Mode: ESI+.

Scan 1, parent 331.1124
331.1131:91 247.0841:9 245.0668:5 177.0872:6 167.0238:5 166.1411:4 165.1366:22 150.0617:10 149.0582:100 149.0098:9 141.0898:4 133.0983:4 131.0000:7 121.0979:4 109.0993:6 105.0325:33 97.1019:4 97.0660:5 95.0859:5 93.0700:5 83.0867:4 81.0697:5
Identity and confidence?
Tentative formulas, best first: C11H20N2NaO8+ 0.38. Retention time: 4.8 min.

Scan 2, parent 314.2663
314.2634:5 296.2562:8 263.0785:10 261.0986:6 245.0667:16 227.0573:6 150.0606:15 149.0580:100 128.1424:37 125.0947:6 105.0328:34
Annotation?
Best ion formula, uncertain: C18H36NO3+. This scan alone may not settle the call. Much of the strong signal is not assigned to this ion. Retention time: 4.8 min.

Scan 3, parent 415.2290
415.2320:30[precursor] 413.2396:15 412.3102:15 387.2016:25[C19H31O8+ loss of C2H4] 385.1889:12[C19H29O8+ loss of C2H6] 369.1921:19[C19H29O7+ loss of C2H6O] 351.1801:20[C19H27O6+ loss of C2H8O2] 319.1043:14 301.0960:17 263.0761:19[C10H15O8+ loss of C11H20] 262.1111:12 261.1066:100 261.0713:12 259.0822:17[C11H15O7+ loss of C10H20O] 245.0641:20[C10H13O7+ loss of C11H22O] 228.1294:11 227.1257:65[C12H19O4+ loss of C9H16O4] 189.1102:37 175.1081:12 171.0997:43 153.0920:12[C9H13O2+] 137.0955:12[C9H13O+] 125.0951:61[C8H13O+] 109.1001:11[C8H13+] 107.0845:30[C8H11+] 107.0492:13[C7H7O+] 97.1001:41[C7H13+] 83.0868:14[C6H11+]
What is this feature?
Best ion formula, uncertain: C21H35O8+. This scan alone may not settle the call. Retention time: 4.8 min.

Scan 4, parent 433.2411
431.2863:5 431.2421:6 415.2300:17[C21H35O8+ loss of H2O] 397.2191:13[C21H33O7+ loss of 2 H2O] 246.1400:6 245.1362:46[C12H21O5+ loss of C9H16O4] 228.1293:13 227.1254:100 189.1102:41 171.1000:31[C9H15O3+] 153.0898:7[C9H13O2+] 143.1026:5 135.0794:6[C9H11O+] 126.0976:5 125.0948:50[C8H13O+] 107.0845:9[C8H11+] 97.1005:23[C7H13+] 83.0857:5[C6H11+]
Best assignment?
The ion is C21H37O9+. Class: Glycerolipids. This scan alone may not settle the call. Retention time: 4.8 min.

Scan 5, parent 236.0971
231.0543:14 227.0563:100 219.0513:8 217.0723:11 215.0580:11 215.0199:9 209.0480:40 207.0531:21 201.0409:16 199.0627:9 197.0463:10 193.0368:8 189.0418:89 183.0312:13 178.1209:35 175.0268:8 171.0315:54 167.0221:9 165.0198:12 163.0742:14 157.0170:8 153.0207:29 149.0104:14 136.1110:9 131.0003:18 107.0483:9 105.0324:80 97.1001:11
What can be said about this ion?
Probably not a sample metabolite as such: calcium adduct ion, CaC11H18NO2+. Retention time: 4.9 min.

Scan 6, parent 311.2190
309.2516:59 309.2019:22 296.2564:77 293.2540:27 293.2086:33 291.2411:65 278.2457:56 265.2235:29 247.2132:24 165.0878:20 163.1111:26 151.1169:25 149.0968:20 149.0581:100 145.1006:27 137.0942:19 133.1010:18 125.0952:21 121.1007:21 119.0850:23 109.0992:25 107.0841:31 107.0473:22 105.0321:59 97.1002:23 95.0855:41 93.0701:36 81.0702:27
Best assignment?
The ion is C18H31O4+. This scan alone may not settle the call. Much of the strong signal is not assigned to this ion. Retention time: 4.9 min.

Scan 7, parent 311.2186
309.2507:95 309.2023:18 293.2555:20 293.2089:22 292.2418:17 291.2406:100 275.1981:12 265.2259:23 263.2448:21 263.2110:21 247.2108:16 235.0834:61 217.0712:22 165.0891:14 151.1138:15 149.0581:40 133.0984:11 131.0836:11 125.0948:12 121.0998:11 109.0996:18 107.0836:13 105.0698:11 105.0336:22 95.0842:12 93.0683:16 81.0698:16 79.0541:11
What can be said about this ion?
The ion is C18H31O4+. This scan alone may not settle the call. Much of the strong signal is not assigned to this ion. Retention time: 4.9 min.

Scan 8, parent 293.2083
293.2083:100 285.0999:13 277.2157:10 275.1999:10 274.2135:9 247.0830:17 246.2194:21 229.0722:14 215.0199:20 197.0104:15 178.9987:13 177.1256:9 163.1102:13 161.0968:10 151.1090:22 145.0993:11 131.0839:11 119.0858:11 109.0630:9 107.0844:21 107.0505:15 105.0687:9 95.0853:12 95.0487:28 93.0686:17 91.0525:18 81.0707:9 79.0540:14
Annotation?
The ion is C18H29O3+. This scan alone may not settle the call. Retention time: 4.9 min.

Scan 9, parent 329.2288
293.2097:100[C18H29O3+ loss of 2 H2O] 275.1993:23[C18H27O2+ loss of 3 H2O] 211.1304:89 193.1209:83 175.1109:35[C12H15O+ loss of C6H18O4] 173.1159:19[C9H17O3+ loss of C9H16O2] 163.1105:27[C11H15O+ loss of C7H18O4] 157.1205:54 155.1044:32 151.1107:31[C10H15O+ loss of C8H18O4] 149.0937:29 149.0581:72[C9H9O2+ loss of C9H24O3] 147.1154:23[C11H15+ loss of C7H18O5] 139.1103:55[C9H15O+ loss of C9H18O4] 125.0940:35 121.1002:21[C9H13+] 119.0843:19[C9H11+] 109.1000:51[C8H13+] 107.0846:40[C8H11+] 105.0697:19[C8H9+] 105.0326:29[C7H5O+] 97.1005:31[C7H13+] 95.0849:26[C7H11+] 95.0472:22 93.0698:27[C7H9+] 83.0845:19[C6H11+] 81.0700:36[C6H9+] 81.0332:31[C5H5O+]
Which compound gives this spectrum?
Tentatively the lipid FA 18:2;O3 (C18H32O5, [M+H]+). Retention time: 5.0 min.

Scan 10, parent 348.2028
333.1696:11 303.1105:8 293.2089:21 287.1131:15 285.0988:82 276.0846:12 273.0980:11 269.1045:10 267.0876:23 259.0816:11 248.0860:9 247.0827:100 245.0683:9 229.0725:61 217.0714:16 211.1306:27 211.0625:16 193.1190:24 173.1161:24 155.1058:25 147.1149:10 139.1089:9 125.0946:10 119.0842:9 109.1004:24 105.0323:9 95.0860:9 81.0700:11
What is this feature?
No annotation. Retention time: 5.0 min.

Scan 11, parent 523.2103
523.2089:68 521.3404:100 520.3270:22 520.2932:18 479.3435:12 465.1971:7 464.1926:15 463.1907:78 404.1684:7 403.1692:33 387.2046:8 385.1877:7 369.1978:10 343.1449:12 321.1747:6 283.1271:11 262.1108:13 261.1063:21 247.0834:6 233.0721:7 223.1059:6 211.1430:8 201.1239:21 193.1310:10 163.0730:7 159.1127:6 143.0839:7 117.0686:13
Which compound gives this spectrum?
Mass differences fit C2H4O2 to 463.1907, C6H12O6 to 343.1449. Retention time: 5.0 min.

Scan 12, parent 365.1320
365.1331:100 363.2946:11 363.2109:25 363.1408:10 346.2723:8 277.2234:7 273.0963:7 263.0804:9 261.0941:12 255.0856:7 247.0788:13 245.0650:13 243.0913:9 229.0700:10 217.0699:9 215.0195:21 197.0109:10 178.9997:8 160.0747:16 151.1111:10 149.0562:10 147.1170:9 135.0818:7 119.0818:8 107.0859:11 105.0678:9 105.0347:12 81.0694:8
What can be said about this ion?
Best ion formula, uncertain: C20H22NaO5+. This ion alone may not settle the call. Retention time: 5.3 min.

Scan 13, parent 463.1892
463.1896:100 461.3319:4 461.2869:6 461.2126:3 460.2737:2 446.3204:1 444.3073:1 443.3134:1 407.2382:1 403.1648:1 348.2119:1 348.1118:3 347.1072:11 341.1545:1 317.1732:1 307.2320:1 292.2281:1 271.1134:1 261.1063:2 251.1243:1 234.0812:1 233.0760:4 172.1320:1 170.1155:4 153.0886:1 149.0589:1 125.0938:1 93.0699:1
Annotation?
Best ion formula, uncertain: C22H32NaO9+. This scan alone may not settle the call. Retention time: 5.3 min.

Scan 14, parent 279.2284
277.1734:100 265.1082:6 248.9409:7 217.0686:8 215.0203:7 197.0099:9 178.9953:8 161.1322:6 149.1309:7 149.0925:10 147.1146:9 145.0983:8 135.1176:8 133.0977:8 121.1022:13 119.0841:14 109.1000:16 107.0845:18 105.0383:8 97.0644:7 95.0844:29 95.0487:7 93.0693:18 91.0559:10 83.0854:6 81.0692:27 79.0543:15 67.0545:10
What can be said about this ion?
By mass alone: 83.0854 C6H11+. Retention time: 5.4 min.

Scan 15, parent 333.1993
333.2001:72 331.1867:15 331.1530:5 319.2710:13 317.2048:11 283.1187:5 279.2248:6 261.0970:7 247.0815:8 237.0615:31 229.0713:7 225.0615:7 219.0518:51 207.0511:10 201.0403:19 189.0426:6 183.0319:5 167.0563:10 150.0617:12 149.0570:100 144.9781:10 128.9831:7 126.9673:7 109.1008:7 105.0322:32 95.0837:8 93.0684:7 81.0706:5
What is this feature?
Probably not a sample metabolite as such: calcium adduct ion, CaC15H35NO2S+. Retention time: 5.4 min.

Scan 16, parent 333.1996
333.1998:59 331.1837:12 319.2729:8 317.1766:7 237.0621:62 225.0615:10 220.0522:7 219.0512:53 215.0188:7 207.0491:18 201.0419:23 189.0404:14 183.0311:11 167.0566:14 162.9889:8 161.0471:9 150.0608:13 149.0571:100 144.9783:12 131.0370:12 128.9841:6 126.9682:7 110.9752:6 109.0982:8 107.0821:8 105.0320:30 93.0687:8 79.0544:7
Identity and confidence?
Probably not a sample metabolite as such: calcium adduct ion, CaC15H35NO2S+. Retention time: 5.4 min.

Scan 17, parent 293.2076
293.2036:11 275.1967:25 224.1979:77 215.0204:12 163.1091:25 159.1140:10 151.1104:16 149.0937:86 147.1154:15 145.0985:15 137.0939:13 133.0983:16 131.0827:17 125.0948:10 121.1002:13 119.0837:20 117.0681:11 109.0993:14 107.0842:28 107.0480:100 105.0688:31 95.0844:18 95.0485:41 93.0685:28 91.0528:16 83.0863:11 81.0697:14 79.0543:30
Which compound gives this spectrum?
Mass differences fit H2O to 275.1967. By mass alone: 83.0863 C6H11+. Retention time: 5.4 min.

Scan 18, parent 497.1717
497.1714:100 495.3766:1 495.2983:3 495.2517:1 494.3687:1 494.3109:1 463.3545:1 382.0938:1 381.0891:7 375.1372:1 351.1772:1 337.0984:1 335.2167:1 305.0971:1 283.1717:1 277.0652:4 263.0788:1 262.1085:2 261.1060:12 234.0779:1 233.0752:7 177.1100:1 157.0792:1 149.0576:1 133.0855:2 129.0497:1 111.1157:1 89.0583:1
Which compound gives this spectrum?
By mass alone: 111.1157 C8H15+, 89.0583 C4H9O2+. Retention time: 5.6 min.

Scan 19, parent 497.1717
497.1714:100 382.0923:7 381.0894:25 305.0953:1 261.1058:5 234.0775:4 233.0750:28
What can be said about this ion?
Best ion formula, uncertain: C23H29O12+. The call may need more than this one scan. Retention time: 5.6 min.

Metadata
Sample origin: Homo sapiens
MS platform: impact
Material: feces
Clinical group: type 1 diabetes
Extract: methanol-water (1:1)
Method: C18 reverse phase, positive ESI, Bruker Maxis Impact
Data set: SEED Grants - - Fecal
MassIVE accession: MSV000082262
